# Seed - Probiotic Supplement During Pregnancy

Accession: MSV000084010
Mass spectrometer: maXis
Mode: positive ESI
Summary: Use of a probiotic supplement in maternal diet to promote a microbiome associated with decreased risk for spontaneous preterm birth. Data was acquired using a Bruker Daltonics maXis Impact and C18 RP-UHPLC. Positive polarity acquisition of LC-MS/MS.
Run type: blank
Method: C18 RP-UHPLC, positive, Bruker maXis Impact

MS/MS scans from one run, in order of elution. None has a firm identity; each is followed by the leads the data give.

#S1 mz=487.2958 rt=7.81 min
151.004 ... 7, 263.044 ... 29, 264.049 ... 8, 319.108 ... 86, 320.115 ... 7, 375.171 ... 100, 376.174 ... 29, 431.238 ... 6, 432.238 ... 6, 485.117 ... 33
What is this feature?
Tentatively CC(C)(C)c1cc2c(c(C(C)(C)C)c1)OP(=O)(O)Oc1c(cc(C(C)(C)C)cc1C(C)(C)C)C2 (C29H43O4P, [M+H]+).
Peaks:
319.108 C17H20O4P+
375.171 C21H28O4P+
431.238 C25H36O4P+ (loss of C4H8)
Candidates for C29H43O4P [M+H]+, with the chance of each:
CC(C)(C)c1cc2c(c(C(C)(C)C)c1)OP(=O)(O)Oc1c(cc(C(C)(C)C)cc1C(C)(C)C)C2 (0.58)
not listed (0.42)

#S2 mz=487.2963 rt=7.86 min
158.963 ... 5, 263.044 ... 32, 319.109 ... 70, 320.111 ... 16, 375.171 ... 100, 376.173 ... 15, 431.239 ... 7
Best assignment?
Tentatively CC(C)(C)c1cc2c(c(C(C)(C)C)c1)OP(=O)(O)Oc1c(cc(C(C)(C)C)cc1C(C)(C)C)C2 (C29H43O4P, [M+H]+). This scan alone may not settle the call.
Peaks:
319.109 C17H20O4P+
375.171 C21H28O4P+
431.239 C25H36O4P+ (loss of C4H8)
Candidates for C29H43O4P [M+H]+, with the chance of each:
CC(C)(C)c1cc2c(c(C(C)(C)C)c1)OP(=O)(O)Oc1c(cc(C(C)(C)C)cc1C(C)(C)C)C2 (0.53)
not listed (0.47)

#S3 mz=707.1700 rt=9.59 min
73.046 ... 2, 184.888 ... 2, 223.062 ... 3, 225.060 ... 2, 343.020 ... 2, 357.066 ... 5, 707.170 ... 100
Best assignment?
Reads as siloxane background ion. This scan alone may not settle the call.
